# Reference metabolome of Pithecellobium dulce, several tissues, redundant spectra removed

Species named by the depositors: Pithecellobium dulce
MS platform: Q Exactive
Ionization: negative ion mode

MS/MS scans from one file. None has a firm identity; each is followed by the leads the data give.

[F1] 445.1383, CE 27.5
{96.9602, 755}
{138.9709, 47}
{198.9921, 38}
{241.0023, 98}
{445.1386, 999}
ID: Ion C16H29O12S-, likely [M-H]- of C16H30O12S; structure open. (p = 0.73)

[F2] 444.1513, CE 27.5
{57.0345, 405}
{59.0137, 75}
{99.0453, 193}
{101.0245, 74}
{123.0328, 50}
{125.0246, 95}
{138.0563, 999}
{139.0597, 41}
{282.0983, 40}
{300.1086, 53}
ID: Fragments with one fitting formula: 138.0563 C7H8NO2-, 125.0246 C6H5O3-, 101.0245 C4H5O3-, 99.0453 C5H7O2-, 59.0137 C2H3O2-, 57.0345 C3H5O-. Tentative formulas, best first: C19H26NO11- 0.75. Top candidate: [M-H]- of C19H27NO11.

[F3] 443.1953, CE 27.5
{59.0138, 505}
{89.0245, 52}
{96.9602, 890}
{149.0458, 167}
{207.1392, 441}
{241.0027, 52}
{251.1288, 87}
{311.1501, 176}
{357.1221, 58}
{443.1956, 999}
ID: Fragments with one fitting formula: 149.0458 C5H9O5-, 89.0245 C3H5O3-, 59.0138 C2H3O2-. Tentative formulas, best first: C18H35O10S- 0.10.

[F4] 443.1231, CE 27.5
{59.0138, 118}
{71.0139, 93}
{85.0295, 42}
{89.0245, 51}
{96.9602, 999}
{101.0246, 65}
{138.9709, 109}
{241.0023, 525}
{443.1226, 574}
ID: Fragments with one fitting formula: 101.0246 C4H5O3-, 89.0245 C3H5O3-, 71.0139 C3H3O2-, 59.0138 C2H3O2-.

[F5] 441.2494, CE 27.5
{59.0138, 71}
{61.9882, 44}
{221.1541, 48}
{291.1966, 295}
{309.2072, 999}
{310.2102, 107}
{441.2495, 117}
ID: Losses from the precursor: C5H8O4 to 309.2072. Ion C23H37O8-, likely [M-H]- of C23H38O8; structure open. (p = 0.72)

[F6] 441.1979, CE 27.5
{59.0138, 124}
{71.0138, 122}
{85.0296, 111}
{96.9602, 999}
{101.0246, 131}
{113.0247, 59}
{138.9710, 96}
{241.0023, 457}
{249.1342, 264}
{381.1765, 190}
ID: Best ion formula, uncertain: C18H33O12-. Some main peaks are unassigned, so the spectrum may be mixed.

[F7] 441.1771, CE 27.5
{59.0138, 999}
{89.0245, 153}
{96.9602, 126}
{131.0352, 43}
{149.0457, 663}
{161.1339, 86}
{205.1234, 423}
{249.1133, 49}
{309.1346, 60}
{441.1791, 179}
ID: Fragments with one fitting formula: 161.1339 C12H17-, 149.0457 C5H9O5-, 89.0245 C3H5O3-, 59.0138 C2H3O2-. Often a marker: 89.0245 (lactate); isomers are possible.

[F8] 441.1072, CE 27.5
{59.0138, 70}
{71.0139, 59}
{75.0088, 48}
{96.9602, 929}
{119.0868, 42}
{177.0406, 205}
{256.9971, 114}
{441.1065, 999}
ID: Ion C16H25O12S-, likely [M-H]- of C16H26O12S; structure open. (p = 0.83)

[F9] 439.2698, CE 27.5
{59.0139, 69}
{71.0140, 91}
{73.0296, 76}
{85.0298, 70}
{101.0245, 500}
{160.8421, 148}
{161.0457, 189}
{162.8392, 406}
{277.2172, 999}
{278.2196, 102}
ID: Losses from the precursor: C6H10O5 to 277.2172. Ion C24H39O7-, likely [M-H]- of C24H40O7; structure open. (p = 0.87)

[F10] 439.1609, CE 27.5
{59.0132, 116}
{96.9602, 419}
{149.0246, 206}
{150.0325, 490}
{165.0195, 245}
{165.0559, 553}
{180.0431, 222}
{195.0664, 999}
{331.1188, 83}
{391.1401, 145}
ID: Tentatively COc1cc(C(O)C(CO)Oc2c(OC)cc(C(O)C(O)CO)cc2OC)ccc1O (C21H28O10, [M-H]-). (p = 0.63).
Candidates for C21H28O10 [M-H]-, with the chance of each: COc1cc(C(O)C(CO)Oc2c(OC)cc(C(O)C(O)CO)cc2OC)ccc1O 63%; none of these 37%

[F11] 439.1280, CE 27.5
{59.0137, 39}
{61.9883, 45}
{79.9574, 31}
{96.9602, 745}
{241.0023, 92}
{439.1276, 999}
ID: Fragments with one fitting formula: 59.0137 C2H3O2-. Tentative formulas, best first: C18H23N4O7S- 0.56; C17H27O11S- 0.23. Top candidate: [M-H]- of C18H24N4O7S.

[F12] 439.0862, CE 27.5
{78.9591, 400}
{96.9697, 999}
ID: Best ion formula, uncertain: C12H24O15P-. (p = 0.67)

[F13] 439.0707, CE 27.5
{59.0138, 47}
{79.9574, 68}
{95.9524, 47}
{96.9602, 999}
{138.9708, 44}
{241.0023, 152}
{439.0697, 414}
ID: Tentative formulas, best first: C20H15N4O6S- 0.26; C19H19O10S- 0.20.

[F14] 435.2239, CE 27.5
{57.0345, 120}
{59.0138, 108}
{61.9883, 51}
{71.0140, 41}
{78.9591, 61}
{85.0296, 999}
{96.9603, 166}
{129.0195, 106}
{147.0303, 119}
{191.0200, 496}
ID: Fragments with one fitting formula: 147.0303 C5H7O5-, 129.0195 C5H5O4-, 85.0296 C4H5O2-, 59.0138 C2H3O2-, 57.0345 C3H5O-.

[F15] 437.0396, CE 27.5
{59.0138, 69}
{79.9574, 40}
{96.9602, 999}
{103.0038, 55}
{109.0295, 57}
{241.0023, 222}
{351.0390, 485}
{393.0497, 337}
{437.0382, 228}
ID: Losses from the precursor: CO2 to 393.0497. Best ion formula, uncertain: C15H17O13S-. (p = 0.66)
